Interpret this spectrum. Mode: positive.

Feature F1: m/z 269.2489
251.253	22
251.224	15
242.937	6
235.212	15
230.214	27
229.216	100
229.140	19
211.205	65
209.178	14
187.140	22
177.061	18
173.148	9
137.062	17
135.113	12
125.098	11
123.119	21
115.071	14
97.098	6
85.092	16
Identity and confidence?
Tentative composition C17H33O2+. A better scan would help confirm this. Much of the strong signal is not assigned to this ion. Retention 7.0 min.

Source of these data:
Source: Staphylococcus epidermidis
Mass spectrometer: maXis
Study design: Staphylococcus strains isolated from healthy human skin were cultured and their extracts analysed by LC-MS/MS. The data were used to find non-ribosomal peptides (e.g. lugdunin) by matching spectra to genomes. Some extracts were cleaned with a phospholipid removal kit and others were not.
Material: bacterial culture supernatant extract
Medium: Tryptic Soy Broth
Extract: methanol
Setting: healthy human skin isolate
Data set: Staphylococcus healthy skin isolates
